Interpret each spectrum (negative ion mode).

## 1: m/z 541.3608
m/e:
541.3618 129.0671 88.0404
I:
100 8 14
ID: C27H49N4O7-; most likely C27H50N4O7 as [M-H]-. No structure assigned. A better scan would help confirm this.
Peak assignments: m/z 541.3618 C27H49N4O7- (precursor); m/z 129.0671 C5H9N2O2-; m/z 88.0404 C3H6NO2-

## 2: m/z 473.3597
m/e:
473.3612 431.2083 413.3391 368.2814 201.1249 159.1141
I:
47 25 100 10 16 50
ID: Tentative composition C25H49N2O6-.
Peak assignments: m/z 473.3612 C25H49N2O6- (precursor); m/z 413.3391 C23H45N2O4- loss of C2H4O2; m/z 368.2814 C21H38NO4- loss of C4H11NO2; m/z 201.1249 C9H17N2O3-; m/z 159.1141 C7H15N2O2-

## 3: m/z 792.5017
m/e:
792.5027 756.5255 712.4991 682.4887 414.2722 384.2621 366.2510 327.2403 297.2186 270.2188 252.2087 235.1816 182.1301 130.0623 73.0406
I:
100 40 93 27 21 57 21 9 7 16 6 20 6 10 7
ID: Tentative composition C37H71ClN7O9-. Another ion of the same compound would help confirm this.
Peak assignments: m/z 792.5027 C37H71ClN7O9- (precursor); m/z 756.5255 C37H70N7O9- loss of HCl; m/z 384.2621 C18H34N5O4-; m/z 366.2510 C18H32N5O3-; m/z 327.2403 C16H31N4O3-; m/z 270.2188 C14H28N3O2-; m/z 252.2087 C14H26N3O-; m/z 235.1816 C14H23N2O-; m/z 182.1301 C9H16N3O-; m/z 130.0623 C4H8N3O2-; m/z 73.0406 C2H5N2O-

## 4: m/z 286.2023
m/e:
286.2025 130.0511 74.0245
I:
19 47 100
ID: Tentatively the lipid FA 13:0;O amide of glycine (C15H29NO4, [M-H]-).
Peak assignments: m/z 286.2025 C15H28NO4- (precursor); m/z 130.0511 C5H8NO3- loss of C10H20O; m/z 74.0245 C2H4NO2-

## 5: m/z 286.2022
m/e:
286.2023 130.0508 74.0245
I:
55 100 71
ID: Tentatively the lipid FA 13:0;O amide of glycine (C15H29NO4, [M-H]-).
Peak assignments: m/z 286.2023 C15H28NO4- (precursor); m/z 130.0508 C5H8NO3- loss of C10H20O; m/z 74.0245 C2H4NO2-

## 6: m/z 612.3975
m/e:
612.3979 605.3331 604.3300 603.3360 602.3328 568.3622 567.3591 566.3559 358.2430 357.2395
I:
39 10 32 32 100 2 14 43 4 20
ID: Tentative composition C30H54N5O8-. A better scan would help confirm this. Much of the strong signal is not assigned to this ion.

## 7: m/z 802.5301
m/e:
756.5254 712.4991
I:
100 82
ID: The ion is C38H72N7O11-. Another ion of the same compound would help confirm this.
Peak assignments: m/z 756.5254 C37H70N7O9- loss of CH2O2; m/z 712.4991 C35H66N7O8- loss of C3H6O3

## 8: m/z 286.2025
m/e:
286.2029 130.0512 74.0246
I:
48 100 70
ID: Tentatively the lipid FA 13:0;O amide of glycine (C15H29NO4, [M-H]-).
Peak assignments: m/z 286.2029 C15H28NO4- (precursor); m/z 130.0512 C5H8NO3- loss of C10H20O; m/z 74.0246 C2H4NO2-

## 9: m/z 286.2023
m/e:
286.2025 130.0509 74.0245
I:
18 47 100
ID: Tentatively the lipid FA 13:0;O amide of glycine (C15H29NO4, [M-H]-).
Peak assignments: m/z 286.2025 C15H28NO4- (precursor); m/z 130.0509 C5H8NO3- loss of C10H20O; m/z 74.0245 C2H4NO2-

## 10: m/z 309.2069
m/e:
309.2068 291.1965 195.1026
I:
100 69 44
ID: C18H29O4-; most likely C18H30O4 as [M-H]-. No structure assigned. A better scan would help confirm this.
Peak assignments: m/z 309.2068 C18H29O4- (precursor); m/z 291.1965 C18H27O3- loss of H2O; m/z 195.1026 C11H15O3- loss of C7H14O

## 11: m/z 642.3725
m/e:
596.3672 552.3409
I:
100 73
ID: The ion is C30H52N5O10-.
Peak assignments: m/z 596.3672 C29H50N5O8- loss of CH2O2; m/z 552.3409 C27H46N5O7- loss of C3H6O3

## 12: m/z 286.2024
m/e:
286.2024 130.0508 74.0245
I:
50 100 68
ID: Tentatively the lipid FA 13:0;O amide of glycine (C15H29NO4, [M-H]-).
Peak assignments: m/z 286.2024 C15H28NO4- (precursor); m/z 130.0508 C5H8NO3- loss of C10H20O; m/z 74.0245 C2H4NO2-

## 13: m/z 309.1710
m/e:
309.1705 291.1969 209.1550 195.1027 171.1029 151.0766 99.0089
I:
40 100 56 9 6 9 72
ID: Tentative composition C17H25O5-.
Peak assignments: m/z 309.1705 C17H25O5- (precursor); m/z 209.1550 C13H21O2- loss of C4H4O3; m/z 195.1027 C11H15O3- loss of C6H10O2; m/z 171.1029 C9H15O3- loss of C8H10O2; m/z 151.0766 C9H11O2- loss of C8H14O3; m/z 99.0089 C4H3O3-

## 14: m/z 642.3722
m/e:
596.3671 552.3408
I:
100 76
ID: The ion is C30H52N5O10-.
Peak assignments: m/z 596.3671 C29H50N5O8- loss of CH2O2; m/z 552.3408 C27H46N5O7- loss of C3H6O3

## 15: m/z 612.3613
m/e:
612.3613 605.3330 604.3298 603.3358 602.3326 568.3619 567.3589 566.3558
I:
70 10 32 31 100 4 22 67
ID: Tentative composition C29H50N5O9-. A better scan would help confirm this.
